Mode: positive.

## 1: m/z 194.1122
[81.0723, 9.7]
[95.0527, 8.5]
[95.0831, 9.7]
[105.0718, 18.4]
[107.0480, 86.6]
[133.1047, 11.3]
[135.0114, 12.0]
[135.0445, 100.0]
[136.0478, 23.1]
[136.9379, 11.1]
No formula scored well. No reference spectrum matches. Eluted at 267 s.

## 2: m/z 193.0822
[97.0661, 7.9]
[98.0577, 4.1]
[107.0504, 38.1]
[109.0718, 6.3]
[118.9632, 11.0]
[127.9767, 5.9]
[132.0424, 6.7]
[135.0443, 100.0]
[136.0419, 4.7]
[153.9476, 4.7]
Ion formula probably C9H14NaO3+. This scan alone may not settle the call. Eluted at 158 s.

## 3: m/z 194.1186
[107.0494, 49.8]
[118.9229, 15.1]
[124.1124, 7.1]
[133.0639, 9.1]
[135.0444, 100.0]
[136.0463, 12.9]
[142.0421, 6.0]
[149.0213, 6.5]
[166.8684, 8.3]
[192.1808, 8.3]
Composition C11H16NO2+; not identified further. This scan alone may not settle the call. Estimated probability 0.97. Eluted at 250 s.
Fragment ions: 107.0494 = C7H7O+ | 124.1124 = C8H14N+ | 133.0639 = C9H9O+ | 135.0444 = C8H7O2+

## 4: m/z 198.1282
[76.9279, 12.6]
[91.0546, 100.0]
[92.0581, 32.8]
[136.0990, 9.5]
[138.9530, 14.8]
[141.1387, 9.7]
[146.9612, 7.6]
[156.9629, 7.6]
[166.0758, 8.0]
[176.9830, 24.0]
Ion formula probably C14H16N+. Estimated probability 0.73. Eluted at 158 s.
Fragment ions: 91.0546 = C7H7+

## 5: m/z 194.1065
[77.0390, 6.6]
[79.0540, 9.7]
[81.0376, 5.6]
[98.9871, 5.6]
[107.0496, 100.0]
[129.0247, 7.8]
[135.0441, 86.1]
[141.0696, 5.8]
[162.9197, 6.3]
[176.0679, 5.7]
No formula scored well. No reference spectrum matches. Eluted at 260 s.

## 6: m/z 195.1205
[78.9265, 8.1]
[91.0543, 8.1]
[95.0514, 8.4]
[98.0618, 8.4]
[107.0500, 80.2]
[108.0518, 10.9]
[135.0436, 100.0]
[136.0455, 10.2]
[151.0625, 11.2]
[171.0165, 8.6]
Ion formula probably C11H16NO2+. What was isolated is the M+1 isotope of that ion. Estimated probability 0.71. Eluted at 63 s.

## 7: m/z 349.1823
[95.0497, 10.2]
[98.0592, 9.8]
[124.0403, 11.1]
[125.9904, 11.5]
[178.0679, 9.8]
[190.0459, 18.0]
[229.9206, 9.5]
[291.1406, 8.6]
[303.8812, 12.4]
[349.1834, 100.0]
Ion formula probably C18H23F2N4O+. This scan alone may not settle the call. Eluted at 145 s.

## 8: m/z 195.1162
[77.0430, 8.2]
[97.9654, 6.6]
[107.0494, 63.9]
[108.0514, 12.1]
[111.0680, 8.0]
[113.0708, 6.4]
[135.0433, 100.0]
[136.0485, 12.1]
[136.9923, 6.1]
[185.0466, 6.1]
No formula scored well. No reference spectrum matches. Eluted at 328 s.

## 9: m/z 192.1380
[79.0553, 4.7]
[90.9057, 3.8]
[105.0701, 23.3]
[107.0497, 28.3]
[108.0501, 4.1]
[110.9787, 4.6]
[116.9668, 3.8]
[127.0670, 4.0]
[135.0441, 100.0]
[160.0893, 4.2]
Composition C12H18NO+; not identified further. This scan alone may not settle the call. Much of the strong signal is not assigned to this ion. Eluted at 138 s.

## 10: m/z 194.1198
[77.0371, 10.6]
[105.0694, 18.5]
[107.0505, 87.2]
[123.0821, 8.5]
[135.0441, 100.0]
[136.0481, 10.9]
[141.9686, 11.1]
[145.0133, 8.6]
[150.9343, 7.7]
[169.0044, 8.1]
No formula scored well. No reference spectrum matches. Eluted at 223 s.

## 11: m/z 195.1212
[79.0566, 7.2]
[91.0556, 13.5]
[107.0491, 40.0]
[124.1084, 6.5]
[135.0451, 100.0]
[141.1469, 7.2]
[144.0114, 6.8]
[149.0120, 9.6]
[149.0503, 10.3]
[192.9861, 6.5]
Ion formula probably C11H16NO2+. What was isolated is the M+1 isotope of that ion. Eluted at 262 s.

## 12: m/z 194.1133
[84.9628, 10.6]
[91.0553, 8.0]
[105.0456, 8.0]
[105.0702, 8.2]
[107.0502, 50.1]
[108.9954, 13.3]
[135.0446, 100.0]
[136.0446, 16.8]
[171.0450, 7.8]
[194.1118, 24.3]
No formula scored well. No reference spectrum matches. Eluted at 216 s.

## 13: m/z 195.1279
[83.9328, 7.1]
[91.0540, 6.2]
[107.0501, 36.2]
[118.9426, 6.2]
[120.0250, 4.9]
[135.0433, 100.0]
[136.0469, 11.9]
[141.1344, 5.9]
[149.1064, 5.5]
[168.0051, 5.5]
No formula scored well. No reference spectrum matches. Eluted at 240 s.

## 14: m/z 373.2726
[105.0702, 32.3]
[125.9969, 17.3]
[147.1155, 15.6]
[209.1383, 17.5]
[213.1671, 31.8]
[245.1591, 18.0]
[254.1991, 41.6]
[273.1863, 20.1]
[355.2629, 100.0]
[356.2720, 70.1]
Composition C24H37O3+; not identified further. Eluted at 292 s.

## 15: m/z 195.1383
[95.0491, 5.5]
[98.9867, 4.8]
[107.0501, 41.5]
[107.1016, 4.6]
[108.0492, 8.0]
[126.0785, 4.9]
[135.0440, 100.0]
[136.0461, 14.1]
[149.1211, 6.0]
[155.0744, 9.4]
Ion formula probably C12H19O2+. This scan alone may not settle the call. Much of the strong signal is not assigned to this ion. Eluted at 280 s.

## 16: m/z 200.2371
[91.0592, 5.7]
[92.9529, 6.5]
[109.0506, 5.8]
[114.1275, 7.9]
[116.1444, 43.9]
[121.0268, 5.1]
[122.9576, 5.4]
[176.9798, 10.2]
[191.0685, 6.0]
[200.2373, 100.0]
Composition C13H30N+; not identified further. This scan alone may not settle the call. Eluted at 230 s.

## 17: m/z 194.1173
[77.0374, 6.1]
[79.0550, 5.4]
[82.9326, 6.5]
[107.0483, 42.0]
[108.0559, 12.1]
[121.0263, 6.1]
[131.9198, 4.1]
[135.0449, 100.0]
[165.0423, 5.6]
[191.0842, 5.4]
Composition C11H16NO2+; not identified further. This scan alone may not settle the call. Estimated probability 0.98. Eluted at 279 s.
Fragment ions: 79.0550 = C6H7+ | 107.0483 = C7H7O+ | 135.0449 = C8H7O2+

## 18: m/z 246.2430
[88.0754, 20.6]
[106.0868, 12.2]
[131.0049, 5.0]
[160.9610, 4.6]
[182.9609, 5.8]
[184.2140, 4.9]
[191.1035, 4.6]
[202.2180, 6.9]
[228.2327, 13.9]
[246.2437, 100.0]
C14H32NO2+; most likely C14H31NO2 as [M+H]+. No structure assigned. Eluted at 218 s.

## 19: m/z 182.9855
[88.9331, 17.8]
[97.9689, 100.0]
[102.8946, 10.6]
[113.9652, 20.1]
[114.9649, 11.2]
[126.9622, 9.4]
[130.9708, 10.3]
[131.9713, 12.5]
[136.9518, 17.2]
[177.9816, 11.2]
Likely inorganic or metal-containing ion. Estimated probability 0.65. Eluted at 91 s.

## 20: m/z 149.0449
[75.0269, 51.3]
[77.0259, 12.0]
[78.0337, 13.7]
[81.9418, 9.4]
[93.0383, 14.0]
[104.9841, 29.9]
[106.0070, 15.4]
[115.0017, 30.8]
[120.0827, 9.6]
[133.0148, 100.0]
Ion formula probably C6H13S2+. Estimated probability 0.76. Eluted at 174 s.
Fragment ions: 75.0269 = C3H7S+ | 133.0148 = C5H9S2+

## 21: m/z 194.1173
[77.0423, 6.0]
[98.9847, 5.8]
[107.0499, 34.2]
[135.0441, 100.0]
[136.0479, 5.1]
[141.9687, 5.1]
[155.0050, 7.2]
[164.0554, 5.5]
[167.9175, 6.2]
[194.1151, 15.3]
Composition C11H16NO2+; not identified further. This scan alone may not settle the call. Estimated probability 0.98. Eluted at 57 s.
Fragment ions: 107.0499 = C7H7O+ | 135.0441 = C8H7O2+

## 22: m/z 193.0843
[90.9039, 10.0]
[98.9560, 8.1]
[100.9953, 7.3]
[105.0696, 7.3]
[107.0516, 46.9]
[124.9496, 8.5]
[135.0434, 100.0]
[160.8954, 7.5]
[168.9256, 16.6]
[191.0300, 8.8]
Ion formula probably C9H14NaO3+. This scan alone may not settle the call. Eluted at 161 s.

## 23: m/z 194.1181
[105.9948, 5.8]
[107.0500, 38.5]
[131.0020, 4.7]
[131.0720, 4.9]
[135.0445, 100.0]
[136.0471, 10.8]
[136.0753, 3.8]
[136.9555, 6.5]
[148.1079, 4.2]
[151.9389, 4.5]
Composition C11H16NO2+; not identified further. This scan alone may not settle the call. Estimated probability 0.96. Eluted at 131 s.
Fragment ions: 107.0500 = C7H7O+ | 135.0445 = C8H7O2+
Ranked candidates: (4-carboxyphenyl)methyl-trimethylazanium, C[N+](C)(C)Cc1ccc(C(=O)O)cc1 as [M]+ 0.13 | 2-phenyl-2-(trimethylazaniumyl)acetate, C[N+](C)(C)C(C(=O)[O-])c1ccccc1 as [M+H]+ 0.03 | C[N+](C)(C)CC(=O)c1ccc(O)cc1 as [M]+ (in silico) 0.03 | other 0.81

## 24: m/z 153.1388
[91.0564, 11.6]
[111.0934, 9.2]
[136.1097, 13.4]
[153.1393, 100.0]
Ion formula probably C9H17N2+. Eluted at 318 s.

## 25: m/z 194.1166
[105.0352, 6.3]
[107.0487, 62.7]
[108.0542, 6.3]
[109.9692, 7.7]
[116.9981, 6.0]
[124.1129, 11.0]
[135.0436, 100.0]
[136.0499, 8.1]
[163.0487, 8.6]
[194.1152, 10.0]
Composition C11H16NO2+; not identified further. This scan alone may not settle the call. Estimated probability 0.94. Eluted at 247 s.
Fragment ions: 107.0487 = C7H7O+ | 124.1129 = C8H14N+ | 135.0436 = C8H7O2+ | 194.1152 = C11H16NO2+ precursor
Ranked candidates for C11H16NO2 [M]+: (4-carboxyphenyl)methyl-trimethylazanium, C[N+](C)(C)Cc1ccc(C(=O)O)cc1 0.23 | C[N+](C)(C)CC(=O)c1ccc(O)cc1 (in silico) 0.05 | other 0.72

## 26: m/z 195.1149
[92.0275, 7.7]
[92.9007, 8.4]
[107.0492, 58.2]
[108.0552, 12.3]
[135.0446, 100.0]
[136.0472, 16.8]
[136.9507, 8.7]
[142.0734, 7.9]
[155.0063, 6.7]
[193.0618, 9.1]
No formula scored well. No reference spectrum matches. Eluted at 221 s.

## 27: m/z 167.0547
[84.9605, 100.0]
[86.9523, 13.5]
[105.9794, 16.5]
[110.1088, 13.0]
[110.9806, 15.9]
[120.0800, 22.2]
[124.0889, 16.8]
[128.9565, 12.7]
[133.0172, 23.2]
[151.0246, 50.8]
No formula scored well. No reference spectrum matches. Eluted at 175 s.

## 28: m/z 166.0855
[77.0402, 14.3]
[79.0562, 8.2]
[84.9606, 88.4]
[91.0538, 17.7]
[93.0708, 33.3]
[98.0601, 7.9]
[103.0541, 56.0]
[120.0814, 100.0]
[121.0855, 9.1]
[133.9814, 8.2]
[M+H]+ of C9H11NO2, probably Phenylalanine, NC(Cc1ccccc1)C(=O)O. Estimated probability 0.85. Eluted at 65 s.
Fragment ions: 91.0538 = C7H7+ benzyl/tropylium | 93.0708 = C7H9+ from *Cc1ccccc1 | 98.0601 = C5H8NO+ | 103.0541 = C8H7+ | 120.0814 = C8H10N+ phenylalanine immonium
Ranked candidates for C9H11NO2 [M+H]+: Phenylalanine, NC(Cc1ccccc1)C(=O)O 0.85 | other 0.15

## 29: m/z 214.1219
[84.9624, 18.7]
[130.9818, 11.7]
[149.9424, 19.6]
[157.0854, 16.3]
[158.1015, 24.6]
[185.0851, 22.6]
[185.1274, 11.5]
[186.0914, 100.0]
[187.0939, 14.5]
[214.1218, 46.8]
Composition C14H16NO+; not identified further. This scan alone may not settle the call. Eluted at 173 s.

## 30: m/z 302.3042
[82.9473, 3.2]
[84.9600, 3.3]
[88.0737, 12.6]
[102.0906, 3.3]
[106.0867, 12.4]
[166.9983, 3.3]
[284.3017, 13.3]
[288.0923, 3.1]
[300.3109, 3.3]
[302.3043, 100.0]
Ion formula probably C18H40NO2+. Eluted at 305 s.

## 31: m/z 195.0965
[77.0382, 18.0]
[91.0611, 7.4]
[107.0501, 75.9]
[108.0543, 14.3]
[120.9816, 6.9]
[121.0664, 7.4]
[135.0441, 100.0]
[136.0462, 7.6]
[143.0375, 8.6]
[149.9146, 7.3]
By mass alone: 77.0382 C6H5+. No formula scored well. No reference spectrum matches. Eluted at 226 s.

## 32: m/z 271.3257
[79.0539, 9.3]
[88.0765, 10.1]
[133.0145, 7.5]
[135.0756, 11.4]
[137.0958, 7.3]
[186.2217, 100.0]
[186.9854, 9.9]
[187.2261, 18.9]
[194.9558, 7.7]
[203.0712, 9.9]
No formula scored well. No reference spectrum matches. Eluted at 315 s.

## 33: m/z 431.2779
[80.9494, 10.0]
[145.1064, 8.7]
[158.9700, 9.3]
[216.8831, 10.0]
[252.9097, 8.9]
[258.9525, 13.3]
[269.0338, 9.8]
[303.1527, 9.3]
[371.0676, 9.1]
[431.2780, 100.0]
Composition C24H40NaO5+; not identified further. This scan alone may not settle the call. Eluted at 292 s.

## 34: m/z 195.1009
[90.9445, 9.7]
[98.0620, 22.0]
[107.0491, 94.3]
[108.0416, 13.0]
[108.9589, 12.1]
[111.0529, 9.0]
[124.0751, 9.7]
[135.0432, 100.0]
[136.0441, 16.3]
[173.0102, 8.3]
C11H15O3+; most likely C11H14O3 as [M+H]+. No structure assigned. This scan alone may not settle the call. Estimated probability 0.86. Eluted at 184 s.
Fragment ions: 107.0491 = C7H7O+ | 135.0432 = C8H7O2+

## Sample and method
Mass spectrometer: maXis
Run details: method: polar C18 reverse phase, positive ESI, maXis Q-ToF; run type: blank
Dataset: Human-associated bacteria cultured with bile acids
